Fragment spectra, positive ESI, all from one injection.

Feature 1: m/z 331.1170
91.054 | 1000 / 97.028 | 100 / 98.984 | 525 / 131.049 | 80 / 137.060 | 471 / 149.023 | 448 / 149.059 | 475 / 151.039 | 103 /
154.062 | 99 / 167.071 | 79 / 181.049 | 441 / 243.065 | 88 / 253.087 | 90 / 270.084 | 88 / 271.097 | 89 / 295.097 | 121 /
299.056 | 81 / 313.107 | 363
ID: Likely formula C18H18O6 ([M+H]+, ion C18H19O6+). It comes off at 9.3 min.
Peak formulas, by exact mass: 91.054 C7H7+; 97.028 C5H5O2+; 131.049 C9H7O+; 137.060 C8H9O2+; 149.023 C8H5O3+; 149.059 C9H9O2+; 151.039 C8H7O3+; 167.071 C9H11O3+; 181.049 C9H9O4+; 243.065 C14H11O4+ (C4H8O2 lost); 253.087 C16H13O3+ (C2H6O3 lost); 271.097 C16H15O4+ (C2H4O2 lost); 295.097 C18H15O4+ (2 H2O lost); 313.107 C18H17O5+ (H2O lost)

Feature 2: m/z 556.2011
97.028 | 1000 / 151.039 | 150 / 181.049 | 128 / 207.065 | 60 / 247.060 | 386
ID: Best ion formula, uncertain: C25H34NO13+. It comes off at 9.3 min.
Structure candidates for C25H30O13 [M+NH4]+, most likely first: COc1cc(C(=O)OCC2(O)COC(OC3C(Oc4ccccc4)OC(CO)C(O)C3O)C2O)ccc1O (in silico) (10%); not listed (90%)
Peak formulas, by exact mass: 97.028 C5H5O2+; 151.039 C8H7O3+; 181.049 C9H9O4+; 207.065 C11H11O4+; 247.060 C13H11O5+

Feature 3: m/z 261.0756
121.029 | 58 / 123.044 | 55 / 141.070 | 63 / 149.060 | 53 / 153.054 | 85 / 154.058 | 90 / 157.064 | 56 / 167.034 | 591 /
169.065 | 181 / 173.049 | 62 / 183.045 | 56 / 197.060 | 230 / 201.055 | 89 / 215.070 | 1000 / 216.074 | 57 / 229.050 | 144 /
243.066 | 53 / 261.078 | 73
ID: Likely formula C14H12O5 ([M+H]+, ion C14H13O5+). It comes off at 9.3 min.
Structure candidates for C14H12O5 [M+H]+, most likely first: 2-(4-hydroxyphenyl)-1-(2,3,4-trihydroxyphenyl)ethanone, O=C(Cc1ccc(O)cc1)c1ccc(O)c(O)c1O (22%); not listed (78%)
Peak formulas, by exact mass: 121.029 C7H5O2+; 123.044 C7H7O2+; 141.070 C11H9+; 149.060 C9H9O2+; 153.054 C8H9O3+; 157.064 C11H9O+; 167.034 C8H7O4+ (C6H6O lost); 169.065 C12H9O+ (C2H4O4 lost); 183.045 C12H7O2+ (C2H6O3 lost); 197.060 C13H9O2+ (CH2O2 + H2O lost); 201.055 C12H9O3+ (C2H4O2 lost); 215.070 C13H11O3+ (CH2O2 lost); 229.050 C13H9O4+ (CH4O lost); 243.066 C14H11O4+ (H2O lost); 261.078 C14H13O5+ (precursor)

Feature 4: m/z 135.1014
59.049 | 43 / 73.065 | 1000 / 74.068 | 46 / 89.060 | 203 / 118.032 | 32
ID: [M+H]+ of C6H14O3, probably 2-(2-Ethoxyethoxy)ethanol, CCOCCOCCO. Likely class: Organooxygen compounds. It comes off at 9.3 min.
Structure candidates for C6H14O3 [M+H]+, most likely first: 2-(2-Ethoxyethoxy)ethanol, CCOCCOCCO (80%); not listed (20%)
Peak formulas, by exact mass: 59.049 C3H7O+ (C3H8O2 lost); 73.065 C4H9O+ (*CCOCC); 89.060 C4H9O2+ (C2H6O lost)

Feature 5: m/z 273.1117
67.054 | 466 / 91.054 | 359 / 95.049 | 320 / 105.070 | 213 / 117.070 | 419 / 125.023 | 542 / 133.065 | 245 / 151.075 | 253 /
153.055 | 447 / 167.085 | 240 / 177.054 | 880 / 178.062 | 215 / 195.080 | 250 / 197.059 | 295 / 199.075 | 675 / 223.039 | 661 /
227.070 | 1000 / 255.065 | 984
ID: Best ion formula, uncertain: C16H17O4+. It comes off at 9.3 min.
Structure candidates for C16H16O4 [M+H]+, most likely first: Eleutherin, COc1cccc2c1C(=O)C1=C(CC(C)OC1C)C2=O (13%); 5,7-dimethoxy-8-[(1Z)-3-methylbuta-1,3-dienyl]chromen-2-one, C=C(C)C=Cc1c(OC)cc(OC)c2ccc(=O)oc12 (4%); not listed (83%)
Peak formulas, by exact mass: 67.054 C5H7+; 91.054 C7H7+; 95.049 C6H7O+; 105.070 C8H9+; 117.070 C9H9+; 125.023 C6H5O3+; 133.065 C9H9O+; 151.075 C9H11O2+; 153.055 C8H9O3+; 167.085 C13H11+; 177.054 C10H9O3+ (C6H8O lost); 195.080 C14H11O+ (C2H6O3 lost); 197.059 C13H9O2+ (C3H8O2 lost); 199.075 C13H11O2+ (C3H6O2 lost); 227.070 C14H11O3+ (C2H6O lost)

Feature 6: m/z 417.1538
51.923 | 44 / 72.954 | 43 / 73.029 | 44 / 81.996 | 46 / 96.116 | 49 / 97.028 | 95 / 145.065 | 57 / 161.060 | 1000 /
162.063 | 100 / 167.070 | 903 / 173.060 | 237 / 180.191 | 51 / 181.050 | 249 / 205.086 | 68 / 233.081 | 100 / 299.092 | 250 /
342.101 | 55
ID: Likely formula C22H24O8 ([M+H]+, ion C22H25O8+). A better scan would help confirm this. It comes off at 9.3 min.
Peak formulas, by exact mass: 73.029 C3H5O2+; 97.028 C5H5O2+; 145.065 C10H9O+; 161.060 C10H9O2+; 167.070 C9H11O3+; 173.060 C11H9O2+; 181.050 C9H9O4+; 205.086 C12H13O3+; 233.081 C13H13O4+; 299.092 C17H15O5+

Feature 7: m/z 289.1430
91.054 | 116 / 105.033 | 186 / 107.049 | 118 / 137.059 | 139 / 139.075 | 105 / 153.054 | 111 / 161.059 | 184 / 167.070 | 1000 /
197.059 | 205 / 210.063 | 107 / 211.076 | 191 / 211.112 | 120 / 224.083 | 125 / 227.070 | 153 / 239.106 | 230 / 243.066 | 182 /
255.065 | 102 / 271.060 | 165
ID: Best ion formula, uncertain: C17H21O4+. It comes off at 9.4 min.
Structure candidates for C17H20O4 [M+H]+, most likely first: 2-(3-hydroxy-1-phenylpropyl)-3,5-dimethoxyphenol, COc1cc(O)c(C(CCO)c2ccccc2)c(OC)c1 (13%); 2-(1-hydroxy-1-phenylpropan-2-yl)-4,5-dimethoxyphenol, COc1cc(O)c(C(C)C(O)c2ccccc2)cc1OC (5%); COC1=CC(CCc2ccccc2)(C(=O)O)C=C(OC)C1 (4%); not listed (78%)
Peak formulas, by exact mass: 91.054 C7H7+; 105.033 C7H5O+; 107.049 C7H7O+; 137.059 C8H9O2+; 139.075 C8H11O2+; 153.054 C8H9O3+; 161.059 C10H9O2+; 167.070 C9H11O3+; 211.076 C14H11O2+ (C3H10O2 lost); 211.112 C15H15O+ (C2H6O3 lost); 227.070 C14H11O3+ (C3H10O lost); 239.106 C16H15O2+ (CH6O2 lost)

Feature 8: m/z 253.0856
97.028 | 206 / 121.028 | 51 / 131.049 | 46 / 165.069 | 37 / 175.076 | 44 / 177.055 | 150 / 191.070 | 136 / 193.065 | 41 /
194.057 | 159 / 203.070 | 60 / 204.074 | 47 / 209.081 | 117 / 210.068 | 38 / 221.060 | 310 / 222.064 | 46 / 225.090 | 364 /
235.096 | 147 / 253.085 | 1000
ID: Best ion formula, uncertain: C16H13O3+. It comes off at 9.4 min.
Peak formulas, by exact mass: 97.028 C5H5O2+; 121.028 C7H5O2+; 131.049 C9H7O+; 165.069 C13H9+ (C3H4O3 lost); 177.055 C10H9O3+ (C6H4 lost); 193.065 C14H9O+ (C2H4O2 lost); 203.070 C12H11O3+ (C4H2 lost); 221.060 C15H9O2+ (CH4O lost); 225.090 C15H13O2+ (CO lost); 253.085 C16H13O3+ (precursor)

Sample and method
Organisms in the study include: Bacteria, Fungi
Mass spectrometer: Q Exactive Plus
Extract: 50% methanol soak
Method: reverse phase LC-MS/MS, Q Exactive Plus
Material: wood shavings extract
Data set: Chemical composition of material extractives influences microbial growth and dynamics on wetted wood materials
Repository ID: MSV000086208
